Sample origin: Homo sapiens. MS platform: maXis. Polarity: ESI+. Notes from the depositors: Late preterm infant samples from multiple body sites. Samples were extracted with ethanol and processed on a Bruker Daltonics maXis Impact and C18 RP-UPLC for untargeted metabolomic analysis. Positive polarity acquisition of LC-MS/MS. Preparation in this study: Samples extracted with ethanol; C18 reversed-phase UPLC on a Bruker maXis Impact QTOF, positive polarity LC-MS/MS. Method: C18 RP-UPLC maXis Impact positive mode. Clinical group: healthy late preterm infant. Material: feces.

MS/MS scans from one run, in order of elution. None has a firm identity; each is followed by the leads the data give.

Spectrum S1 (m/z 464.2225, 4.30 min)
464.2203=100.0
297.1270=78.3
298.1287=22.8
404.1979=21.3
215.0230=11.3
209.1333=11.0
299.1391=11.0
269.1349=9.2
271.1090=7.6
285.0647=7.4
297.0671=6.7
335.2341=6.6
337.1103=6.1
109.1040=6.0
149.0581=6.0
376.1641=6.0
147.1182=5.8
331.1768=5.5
Best ion formula, uncertain: C26H30N3O5+. A better scan would help confirm this.
Peaks: 147.1182 C11H15+; 149.0581 C4H9N2O4+; 209.1333 C16H17+; 269.1349 C21H17+; 271.1090 C15H15N2O3+; 299.1391 C17H19N2O3+; 337.1103 C20H17O5+; 376.1641 C22H22N3O3+; 404.1979 C24H26N3O3+; 464.2203 C26H30N3O5+ precursor

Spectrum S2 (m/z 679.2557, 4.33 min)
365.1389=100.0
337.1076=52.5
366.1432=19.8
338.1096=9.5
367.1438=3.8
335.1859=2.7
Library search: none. Ranked ion formulas (unconfirmed): C40H39O10+, score 0.18.

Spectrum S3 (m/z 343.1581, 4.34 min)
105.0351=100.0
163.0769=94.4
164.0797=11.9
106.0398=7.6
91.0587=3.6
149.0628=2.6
Tentatively Di(propylene glycol) dibenzoate, CC(COCC(C)OC(=O)c1ccccc1)OC(=O)c1ccccc1 (C20H22O5, [M+H]+). Class: Benzene and substituted derivatives.
Peaks: 105.0351 C7H5O+; 163.0769 C10H11O2+
Candidates for C20H22O5 [M+H]+, with the chance of each: 0.61 Di(propylene glycol) dibenzoate, CC(COCC(C)OC(=O)c1ccccc1)OC(=O)c1ccccc1; 0.11 2-(2-benzoyloxypropoxy)propyl benzoate, CC(COC(=O)c1ccccc1)OCC(C)OC(=O)c1ccccc1; 0.10 3-(3-benzoyloxypropoxy)propyl benzoate, O=C(OCCCOCCCOC(=O)c1ccccc1)c1ccccc1; 0.09 2-(1-benzoyloxypropan-2-yloxy)propyl benzoate, CC(COC(=O)c1ccccc1)OC(C)COC(=O)c1ccccc1; 0.09 none of these

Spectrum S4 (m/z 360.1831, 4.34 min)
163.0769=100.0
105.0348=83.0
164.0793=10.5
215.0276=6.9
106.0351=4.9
Tentatively Di(propylene glycol) dibenzoate, CC(COCC(C)OC(=O)c1ccccc1)OC(=O)c1ccccc1 (C20H22O5, [M+NH4]+).
Peaks: 105.0348 C7H5O+; 163.0769 C10H11O2+
Candidates for C20H22O5 [M+NH4]+, with the chance of each: 0.63 Di(propylene glycol) dibenzoate, CC(COCC(C)OC(=O)c1ccccc1)OC(=O)c1ccccc1; 0.14 2-(2-benzoyloxypropoxy)propyl benzoate, CC(COC(=O)c1ccccc1)OCC(C)OC(=O)c1ccccc1; 0.06 2-(1-benzoyloxypropan-2-yloxy)propyl benzoate, CC(COC(=O)c1ccccc1)OC(C)COC(=O)c1ccccc1; 0.04 3-(3-benzoyloxypropoxy)propyl benzoate, O=C(OCCCOCCCOC(=O)c1ccccc1)c1ccccc1; 0.13 none of these

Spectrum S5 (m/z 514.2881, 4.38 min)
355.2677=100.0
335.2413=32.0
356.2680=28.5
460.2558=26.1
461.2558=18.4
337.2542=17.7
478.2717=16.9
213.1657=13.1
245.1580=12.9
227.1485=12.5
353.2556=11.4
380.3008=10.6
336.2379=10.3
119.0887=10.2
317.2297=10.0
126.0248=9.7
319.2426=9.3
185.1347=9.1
Likely formula C26H43NO7S ([M+H]+, ion C26H44NO7S+). Class: Steroids and steroid derivatives.
Peaks: 119.0887 C6H15S+; 126.0248 C2H8NO3S+; 185.1347 C14H17+; 213.1657 C16H21+; 227.1485 C13H23OS+; 319.2426 C24H31+; 337.2542 C24H33O+; 356.2680 C20H38NO2S+; 460.2558 C26H38NO4S+; 461.2558 C23H41O7S+
Candidates for C26H43NO7S [M+H]+, with the chance of each: 0.09 7-oxo-taurodeoxycholate, CC(CCC(=O)NCCS(=O)(=O)O)C1CCC2C3C(=O)CC4CC(O)CCC4(C)C3CC(O)C12C; 0.03 CC(CCC(=O)NCCS(=O)(=O)O)C1CCC23C4C(CC(O)C12C)C1(C)CCC(O)CC1CC43O; 0.88 none of these

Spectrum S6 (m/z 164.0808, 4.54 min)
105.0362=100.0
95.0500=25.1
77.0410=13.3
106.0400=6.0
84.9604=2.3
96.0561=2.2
Ion formula C10H11O2+; adduct and structure open. What was isolated is the M+1 isotope of that ion.

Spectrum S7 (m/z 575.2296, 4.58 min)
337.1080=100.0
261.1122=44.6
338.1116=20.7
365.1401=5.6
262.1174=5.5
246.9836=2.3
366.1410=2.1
Best ion formula, uncertain: C31H36NaO9+.

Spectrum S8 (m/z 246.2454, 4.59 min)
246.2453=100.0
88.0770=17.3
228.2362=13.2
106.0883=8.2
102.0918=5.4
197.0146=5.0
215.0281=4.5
Best ion formula, uncertain: C14H32NO2+. A better scan would help confirm this.
Peaks: 88.0770 C4H10NO+; 102.0918 C5H12NO+; 106.0883 C4H12NO2+; 228.2362 C14H30NO+; 246.2453 C14H32NO2+ precursor
Candidates for C14H28O2 [M+NH4]+, with the chance of each: 0.27 Myristic acid, CCCCCCCCCCCCCC(=O)O; 0.73 none of these

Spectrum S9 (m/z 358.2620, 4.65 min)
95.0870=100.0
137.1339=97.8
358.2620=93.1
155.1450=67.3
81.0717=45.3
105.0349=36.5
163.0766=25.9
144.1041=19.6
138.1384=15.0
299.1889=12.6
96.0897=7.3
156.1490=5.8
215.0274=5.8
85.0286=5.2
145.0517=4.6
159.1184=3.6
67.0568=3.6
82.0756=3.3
Likely formula C19H35NO5 ([M+H]+, ion C19H36NO5+).
Peaks: 81.0717 C6H9+; 85.0286 C4H5O2+; 95.0870 C7H11+; 105.0349 C7H5O+; 137.1339 C10H17+; 144.1041 C7H14NO2+; 145.0517 C6H9O4+; 155.1450 C10H19O+; 163.0766 C10H11O2+; 299.1889 C16H27O5+; 358.2620 C19H36NO5+ precursor

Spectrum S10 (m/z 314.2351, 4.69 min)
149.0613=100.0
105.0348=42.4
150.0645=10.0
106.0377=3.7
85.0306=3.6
Best ion formula, uncertain: C17H32NO4+. A better scan would help confirm this.
Peaks: 105.0348 C7H5O+; 149.0613 C9H9O2+

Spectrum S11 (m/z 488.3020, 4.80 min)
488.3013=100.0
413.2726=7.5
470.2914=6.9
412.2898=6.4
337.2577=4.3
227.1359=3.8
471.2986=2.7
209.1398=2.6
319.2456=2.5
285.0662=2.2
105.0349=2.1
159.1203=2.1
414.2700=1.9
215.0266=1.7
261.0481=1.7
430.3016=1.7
Tentatively glycocholic acid, CC(CCC(=O)NCC(=O)O)C1CCC2C3C(O)CC4CC(O)CCC4(C)C3CC(O)C12C (C26H43NO6, [M+Na]+). Class: Steroids and steroid derivatives.
Peaks: 105.0349 C7H5O+; 209.1398 C9H21O5+; 414.2700 C25H36NO4+; 430.3016 C26H40NO4+; 470.2914 C26H41NNaO5+; 488.3013 C26H43NNaO6+ precursor
Candidates for C26H43NO6 [M+Na]+, with the chance of each: 0.55 glycocholic acid, CC(CCC(=O)NCC(=O)O)C1CCC2C3C(O)CC4CC(O)CCC4(C)C3CC(O)C12C; 0.04 CC(CCC(=O)NCC(=O)O)C1CCC2C3CC(O)C4CC(O)CCC4(C)C3CC(O)C12C; 0.41 none of these

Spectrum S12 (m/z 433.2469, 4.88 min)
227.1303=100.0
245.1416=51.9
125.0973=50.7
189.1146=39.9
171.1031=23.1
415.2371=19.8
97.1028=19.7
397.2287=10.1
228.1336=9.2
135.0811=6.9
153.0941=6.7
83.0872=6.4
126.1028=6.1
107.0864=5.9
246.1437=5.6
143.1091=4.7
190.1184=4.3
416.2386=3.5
Probably not a sample metabolite as such: magnesium adduct ion, MgC18H39N3O5S+.

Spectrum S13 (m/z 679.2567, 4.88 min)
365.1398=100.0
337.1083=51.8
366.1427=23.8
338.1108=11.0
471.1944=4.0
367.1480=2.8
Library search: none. Ranked ion formulas (unconfirmed): C33H43O15+, score 0.32; C31H44NaO15+, score 0.10; C28H43N2O17+, score 0.09.

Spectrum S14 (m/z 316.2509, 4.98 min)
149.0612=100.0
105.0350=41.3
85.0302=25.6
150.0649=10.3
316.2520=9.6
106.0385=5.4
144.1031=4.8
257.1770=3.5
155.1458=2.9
Best ion formula, uncertain: C17H34NO4+.
Peaks: 85.0302 C4H5O2+; 105.0350 C7H5O+; 144.1031 C7H14NO2+; 149.0612 C9H9O2+; 316.2520 C17H34NO4+ precursor

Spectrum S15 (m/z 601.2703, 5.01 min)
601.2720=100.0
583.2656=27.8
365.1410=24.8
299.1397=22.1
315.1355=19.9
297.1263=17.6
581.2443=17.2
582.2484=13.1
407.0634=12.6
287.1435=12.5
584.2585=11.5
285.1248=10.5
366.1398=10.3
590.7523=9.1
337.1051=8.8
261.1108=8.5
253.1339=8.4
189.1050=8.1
Likely formula C33H36N4O7 ([M+H]+, ion C33H37N4O7+). Class: Tetrapyrroles and derivatives. A better scan would help confirm this.
Peaks: 189.1050 C11H13N2O+; 261.1108 C10H17N2O6+; 337.1051 C15H17N2O7+; 407.0634 C19H11N4O7+; 583.2656 C33H35N4O6+; 601.2720 C33H37N4O7+ precursor

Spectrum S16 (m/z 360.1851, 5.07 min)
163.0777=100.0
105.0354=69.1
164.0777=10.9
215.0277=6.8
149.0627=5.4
Tentatively Di(propylene glycol) dibenzoate, CC(COCC(C)OC(=O)c1ccccc1)OC(=O)c1ccccc1 (C20H22O5, [M+NH4]+).
Peaks: 105.0354 C7H5O+; 149.0627 C9H9O2+; 163.0777 C10H11O2+
Candidates for C20H22O5 [M+NH4]+, with the chance of each: 0.63 Di(propylene glycol) dibenzoate, CC(COCC(C)OC(=O)c1ccccc1)OC(=O)c1ccccc1; 0.14 2-(2-benzoyloxypropoxy)propyl benzoate, CC(COC(=O)c1ccccc1)OCC(C)OC(=O)c1ccccc1; 0.06 2-(1-benzoyloxypropan-2-yloxy)propyl benzoate, CC(COC(=O)c1ccccc1)OC(C)COC(=O)c1ccccc1; 0.04 3-(3-benzoyloxypropoxy)propyl benzoate, O=C(OCCCOCCCOC(=O)c1ccccc1)c1ccccc1; 0.13 none of these

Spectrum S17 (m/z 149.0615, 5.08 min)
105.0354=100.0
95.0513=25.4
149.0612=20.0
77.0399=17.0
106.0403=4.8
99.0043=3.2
Best ion formula, uncertain: C9H9O2+. A better scan would help confirm this.
Peaks: 77.0399 C6H5+; 95.0513 C6H7O+; 105.0354 C7H5O+; 149.0612 C9H9O2+ precursor
Candidates, with the chance of each: 0.17 2-Hydroxyethyl benzoate, O=C(OCCO)c1ccccc1 as [M+H-H2O]+; 0.12 Vinyl benzoate, C=COC(=O)c1ccccc1 as [M+H]+; 0.71 none of these

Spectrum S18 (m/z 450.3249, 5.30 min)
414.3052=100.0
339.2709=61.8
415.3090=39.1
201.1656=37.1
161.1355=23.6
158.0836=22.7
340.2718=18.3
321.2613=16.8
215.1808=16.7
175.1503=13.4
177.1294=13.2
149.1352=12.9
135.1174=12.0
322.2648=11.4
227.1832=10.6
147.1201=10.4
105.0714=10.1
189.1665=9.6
Likely Glycohyodeoxycholic acid, CC(CCC(=O)NCC(=O)O)C1CCC2C3CC(O)C4CC(O)CCC4(C)C3CCC12C or a close isomer (C26H43NO5, [M+H]+). Class: Steroids and steroid derivatives.
Peaks: 105.0714 C8H9+; 135.1174 C10H15+; 149.1352 C11H17+; 158.0836 C7H12NO3+; 161.1355 C12H17+; 175.1503 C13H19+; 177.1294 C12H17O+; 189.1665 C14H21+; 201.1656 C15H21+; 215.1808 C16H23+; 227.1832 C17H23+; 321.2613 C24H33+; 322.2648 C16H36NO5+; 339.2709 C24H35O+; 414.3052 C26H40NO3+

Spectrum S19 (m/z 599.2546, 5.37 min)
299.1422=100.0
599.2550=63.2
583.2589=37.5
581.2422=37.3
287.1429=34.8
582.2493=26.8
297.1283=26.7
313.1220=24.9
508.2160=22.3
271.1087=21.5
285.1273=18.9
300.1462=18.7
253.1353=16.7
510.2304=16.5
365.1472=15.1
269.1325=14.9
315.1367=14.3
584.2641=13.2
Best ion formula, uncertain: C33H35N4O7+. A better scan would help confirm this.
Peaks: 253.1353 C16H17N2O+; 365.1472 C16H21N4O6+; 581.2422 C33H33N4O6+; 599.2550 C33H35N4O7+ precursor
Candidates for C33H34N4O7 [M+H]+, with the chance of each: 0.28 C=CC1=C(C)C(=Cc2[nH]c(C(=O)c3[nH]c(C=C4NC(=O)C(C)=C4C=C)c(C)c3CCC(=O)O)c(CCC(=O)O)c2C)NC1=O; 0.72 none of these

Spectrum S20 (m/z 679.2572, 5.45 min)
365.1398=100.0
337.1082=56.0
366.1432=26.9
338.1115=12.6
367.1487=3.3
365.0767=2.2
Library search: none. Ranked ion formulas (unconfirmed): C33H43O15+, score 0.27; C28H43N2O17+, score 0.09.

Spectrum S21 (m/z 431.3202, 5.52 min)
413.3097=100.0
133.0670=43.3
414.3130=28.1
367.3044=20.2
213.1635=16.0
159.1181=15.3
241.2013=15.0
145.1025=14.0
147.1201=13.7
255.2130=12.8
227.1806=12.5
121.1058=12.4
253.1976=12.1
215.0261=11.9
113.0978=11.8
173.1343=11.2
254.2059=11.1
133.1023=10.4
Likely CC(CCCC(CO)C(=O)O)C1CCC2C3C(O)CC4CC(O)CCC4(C)C3CC(O)C12C or a close isomer (C27H46O6, [M+H-2H2O]+). Class: Steroids and steroid derivatives.
Peaks: 113.0978 C7H13O+; 133.0670 C9H9O+; 133.1023 C10H13+; 145.1025 C11H13+; 159.1181 C12H15+; 173.1343 C13H17+; 213.1635 C16H21+; 227.1806 C17H23+; 253.1976 C19H25+; 255.2130 C19H27+; 367.3044 C26H39O+; 413.3097 C27H41O3+
Candidates for C27H46O6 [M+H-2H2O]+, with the chance of each: 0.30 CC(CCCC(CO)C(=O)O)C1CCC2C3C(O)CC4CC(O)CCC4(C)C3CC(O)C12C; 0.07 CC(CCC(O)C(C)C(=O)O)C1CCC2C3C(O)CC4CC(O)CCC4(C)C3CC(O)C12C; 0.04 CC(CC(O)CC(C)C1CCC2C3C(O)CC4CC(O)CCC4(C)C3CC(O)C12C)C(=O)O; 0.59 none of these

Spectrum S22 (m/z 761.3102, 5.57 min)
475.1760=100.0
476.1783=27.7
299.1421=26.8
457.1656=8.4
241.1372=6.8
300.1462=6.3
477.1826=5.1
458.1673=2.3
[M+H]+ of C39H44N4O12; a weak lead is C=CC1=C(C)C(=Cc2[nH]c(Cc3[nH]c(C=C4NC(=O)C(C)=C4C=C)c(C)c3CCC(=O)O)c(CCC(=O)OC3C(O)OC(C(=O)O)C(O)C3O)c2C)NC1=O or something close to it. Class: Tetrapyrroles and derivatives.
Peaks: 241.1372 C15H17N2O+
Candidates for C39H44N4O12 [M+H]+, with the chance of each: 0.22 Bilirubin glucuronide, C=CC1=C(C)C(=Cc2[nH]c(Cc3[nH]c(C=C4NC(=O)C(C)=C4C=C)c(C)c3CCC(=O)O)c(CCC(=O)OC3OC(C(=O)O)C(O)C(O)C3O)c2C)NC1=O; 0.13 mono(glucosyluronic acid)bilirubin, C=CC1=C(C)C(=Cc2[nH]c(Cc3[nH]c(C=C4NC(=O)C(C)=C4C=C)c(C)c3CCC(=O)OC3OC(C(=O)O)C(O)C(O)C3O)c(CCC(=O)O)c2C)NC1=O; 0.12 C=CC1=C(C)C(=Cc2[nH]c(Cc3[nH]c(C=C4NC(=O)C(C)=C4C=C)c(C)c3CCC(=O)O)c(CCC(=O)OC3C(O)OC(C(=O)O)C(O)C3O)c2C)NC1=O; 0.04 C=CC1=C(C)C(=Cc2[nH]c(Cc3[nH]c(C=C4NC(=O)C(C)=C4C=C)c(C)c3CCC(=O)OC3C(O)C(O)OC(C(=O)O)C3O)c(CCC(=O)O)c2C)NC1=O; 0.03 C=CC1=C(C)C(=Cc2[nH]c(Cc3[nH]c(C=C4NC(=O)C(C)=C4C=C)c(C)c3CCC(=O)O)c(CCC(=O)OC3C(O)C(O)OC(C(=O)O)C3O)c2C)NC1=O; 0.46 none of these

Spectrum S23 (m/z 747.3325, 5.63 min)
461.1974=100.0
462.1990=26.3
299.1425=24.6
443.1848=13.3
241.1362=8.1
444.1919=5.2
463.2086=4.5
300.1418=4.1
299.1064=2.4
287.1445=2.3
[M+H]+ of C39H46N4O11; a weak lead is C=CC1=C(C)C(=Cc2[nH]c(Cc3[nH]c(C=C4NC(=O)C(C)=C4C=C)c(C)c3CCC(=O)OCC3OC(O)C(O)C(O)C3O)c(CCC(=O)O)c2C)NC1=O or something close to it.
Peaks: 241.1362 C15H17N2O+
Candidates for C39H46N4O11 [M+H]+, with the chance of each: 0.08 C=CC1=C(C)C(=Cc2[nH]c(Cc3[nH]c(C=C4NC(=O)C(C)=C4C=C)c(C)c3CCC(=O)OCC3OC(O)C(O)C(O)C3O)c(CCC(=O)O)c2C)NC1=O; 0.08 C=CC1=C(C)C(=Cc2[nH]c(Cc3[nH]c(C=C4NC(=O)C(C)=C4C=C)c(C)c3CCC(=O)O)c(CCC(=O)OC3OC(CO)C(O)C(O)C3O)c2C)NC1=O; 0.03 C=CC1=C(C)C(=Cc2[nH]c(Cc3[nH]c(C=C4NC(=O)C(C)=C4C=C)c(C)c3CCC(=O)O)c(CCC(=O)OC3C(O)OC(CO)C(O)C3O)c2C)NC1=O (in silico); 0.81 none of these

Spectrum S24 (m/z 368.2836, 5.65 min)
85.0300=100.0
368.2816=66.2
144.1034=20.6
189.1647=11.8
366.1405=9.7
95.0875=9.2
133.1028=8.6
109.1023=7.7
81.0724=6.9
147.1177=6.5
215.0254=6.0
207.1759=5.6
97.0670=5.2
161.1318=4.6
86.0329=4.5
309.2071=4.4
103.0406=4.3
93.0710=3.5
Ion formula C21H38NO4+; adduct and structure open. Class: Fatty Acyls. A better scan would help confirm this.
Peaks: 81.0724 C6H9+; 85.0300 C4H5O2+; 95.0875 C7H11+; 97.0670 C6H9O+; 103.0406 C4H7O3+; 109.1023 C8H13+; 133.1028 C10H13+; 144.1034 C7H14NO2+; 147.1177 C11H15+; 189.1647 C14H21+; 207.1759 C14H23O+; 309.2071 C18H29O4+; 368.2816 C21H38NO4+ precursor

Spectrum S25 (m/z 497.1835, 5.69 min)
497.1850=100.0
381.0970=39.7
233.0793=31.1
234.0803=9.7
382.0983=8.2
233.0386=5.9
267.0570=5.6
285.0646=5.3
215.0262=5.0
Likely formula C25H30O9 ([M+Na]+, ion C25H30NaO9+). Class: Benzene and substituted derivatives.
Peaks: 233.0793 C11H14NaO4+; 285.0646 C12H13O8+; 381.0970 C19H18NaO7+; 497.1850 C25H30NaO9+ precursor
